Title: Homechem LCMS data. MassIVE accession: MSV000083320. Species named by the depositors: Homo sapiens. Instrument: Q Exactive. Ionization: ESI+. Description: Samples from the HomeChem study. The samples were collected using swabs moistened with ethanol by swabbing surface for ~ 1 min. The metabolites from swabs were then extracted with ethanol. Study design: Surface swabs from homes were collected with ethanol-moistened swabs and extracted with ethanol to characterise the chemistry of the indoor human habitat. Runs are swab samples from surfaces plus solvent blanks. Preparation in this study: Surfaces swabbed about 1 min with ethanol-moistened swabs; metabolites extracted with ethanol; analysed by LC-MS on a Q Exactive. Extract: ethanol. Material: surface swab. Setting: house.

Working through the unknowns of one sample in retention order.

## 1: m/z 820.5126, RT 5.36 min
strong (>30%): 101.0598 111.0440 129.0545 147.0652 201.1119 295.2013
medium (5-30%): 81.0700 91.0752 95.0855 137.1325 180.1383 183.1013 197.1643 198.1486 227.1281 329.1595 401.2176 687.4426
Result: By mass alone: 137.1325 C10H17+, 111.0440 C6H7O2+, 101.0598 C5H9O2+, 95.0855 C7H11+, 91.0752 C4H11O2+, 81.0700 C6H9+.

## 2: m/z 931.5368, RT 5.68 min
strong (>30%): 111.0440 [C6H7O2+] 129.0545 [C6H9O3+] 147.0650 [C6H11O4+] 183.1016 [C10H15O3+] 201.1120 [C10H17O4+] 295.2015 [C16H27N2O3+]
medium (5-30%): 83.0493 [C5H7O+] 101.0596 [C5H9O2+] 116.0704 [C5H10NO2+] 137.1323 [C10H17+] 180.1382 [C11H18NO+] 197.1651 [C11H21N2O+] 329.1600 [C16H25O7+] 401.2166 [C20H33O8+]
weak (<5%): 95.0855 [C7H11+] 252.1949 [C15H26NO2+] 255.1581 [C14H23O4+] 815.4905 [C41H71N2O14+]
Result: Tentative composition C46H79N2O17+.

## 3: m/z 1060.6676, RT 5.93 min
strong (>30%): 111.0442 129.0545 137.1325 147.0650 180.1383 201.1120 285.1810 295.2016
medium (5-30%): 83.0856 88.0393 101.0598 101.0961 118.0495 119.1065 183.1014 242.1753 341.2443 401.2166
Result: By mass alone: 137.1325 C10H17+, 129.0545 C6H9O3+, 119.1065 C6H15O2+, 118.0495 C4H8NO3+, 111.0442 C6H7O2+, 101.0961 C6H13O+, 101.0598 C5H9O2+, 88.0393 C3H6NO2+, 83.0856 C6H11+.

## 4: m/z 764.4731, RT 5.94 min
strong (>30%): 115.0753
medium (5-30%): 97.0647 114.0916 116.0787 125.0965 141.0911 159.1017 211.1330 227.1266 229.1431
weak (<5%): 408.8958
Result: By mass alone: 159.1017 C8H15O3+, 141.0911 C8H13O2+, 125.0965 C8H13O+, 115.0753 C6H11O2+, 114.0916 C6H12NO+, 97.0647 C6H9O+.

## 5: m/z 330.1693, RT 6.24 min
strong (>30%): 91.0542 [C7H7+] 149.0232 [C8H5O3+]
medium (5-30%): 141.0908 [C8H13O2+] 153.0911 [C9H13O2+] 169.1225 [C10H17O2+]
weak (<5%): 99.0804 [C6H11O+] 106.0467 107.0854 [C8H11+] 267.1955 289.2890
Result: Likely Benzyl butyl phthalate, CCCCOC(=O)c1ccccc1C(=O)OCc1ccccc1 or a close isomer (C19H20O4, [M+NH4]+). Likely class: Benzene and substituted derivatives.
Candidates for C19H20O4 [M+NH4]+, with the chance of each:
  Benzyl butyl phthalate, CCCCOC(=O)c1ccccc1C(=O)OCc1ccccc1, p=0.71
  1-O-benzyl 2-O-butan-2-yl benzene-1,2-dicarboxylate, CCC(C)OC(=O)c1ccccc1C(=O)OCc1ccccc1, p=0.06
  1-O-benzyl 2-O-(2-methylpropyl) benzene-1,2-dicarboxylate, CC(C)COC(=O)c1ccccc1C(=O)OCc1ccccc1, p=0.05
  something else, p=0.18

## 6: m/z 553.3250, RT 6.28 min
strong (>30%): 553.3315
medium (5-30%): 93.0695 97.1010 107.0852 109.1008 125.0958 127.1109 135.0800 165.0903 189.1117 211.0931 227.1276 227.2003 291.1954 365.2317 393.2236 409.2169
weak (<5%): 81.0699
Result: By mass alone: 109.1008 C8H13+, 107.0852 C8H11+, 97.1010 C7H13+, 93.0695 C7H9+, 81.0699 C6H9+.

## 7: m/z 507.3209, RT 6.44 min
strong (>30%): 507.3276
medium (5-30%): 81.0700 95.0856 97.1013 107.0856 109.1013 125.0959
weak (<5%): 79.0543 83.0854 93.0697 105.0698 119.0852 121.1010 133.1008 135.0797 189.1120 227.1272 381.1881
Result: Formula candidates: C31H43N2O4+, score 0.26. By mass alone: 133.1008 C10H13+, 121.1010 C9H13+, 119.0852 C9H11+, 109.1013 C8H13+, 107.0856 C8H11+, 105.0698 C8H9+, 97.1013 C7H13+, 95.0856 C7H11+, 93.0697 C7H9+, 83.0854 C6H11+, 81.0700 C6H9+, 79.0543 C6H7+.

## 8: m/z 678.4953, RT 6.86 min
strong (>30%): 107.0855 [C8H11+] 167.1066 [C10H15O2+] 678.4919 [C39H68NO8+ precursor]
medium (5-30%): 93.0697 [C7H9+] 95.0855 [C7H11+] 105.0701 [C8H9+] 109.1012 [C8H13+] 119.0854 [C9H11+] 121.1011 [C9H13+] 125.0962 [C8H13O+] 133.1009 [C10H13+] 135.1163 [C10H15+] 147.1173 [C11H15+] 149.0959 [C10H13O+] 173.1329 [C13H17+] 294.8033 455.3489 473.3644 [C30H49O4+]
Result: Tentative composition C39H68NO8+.

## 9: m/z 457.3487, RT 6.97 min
strong (>30%): 291.1949 457.3500 [C24H50NaO6+ precursor]
medium (5-30%): 81.0700 [C6H9+] 93.0697 [C7H9+] 95.0491 [C6H7O+] 95.0852 [C7H11+] 107.0854 [C8H11+] 109.0646 [C7H9O+] 109.1012 [C8H13+] 119.0855 [C9H11+] 121.1011 [C9H13+] 123.0801 [C8H11O+] 133.1012 [C10H13+] 145.1014 [C11H13+] 147.1166 [C11H15+] 149.0959 [C10H13O+] 149.1326 [C11H17+] 273.1859
Result: Tentative composition C24H50NaO6+. Another ion of the same compound would help confirm this.

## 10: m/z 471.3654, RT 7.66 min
strong (>30%): 471.3666 [C25H52NaO6+ precursor]
medium (5-30%): 81.0703 [C6H9+] 89.0598 93.0700 [C7H9+] 95.0856 [C7H11+] 109.1013 [C8H13+] 121.1009 [C9H13+] 123.1165 [C9H15+] 133.1011 [C10H13+] 135.1167 [C10H15+] 147.1159 [C11H15+] 240.7839
Result: Ion C25H52NaO6+, likely [M+Na]+ of C25H52O6; structure open. Another ion of the same compound would help confirm this.
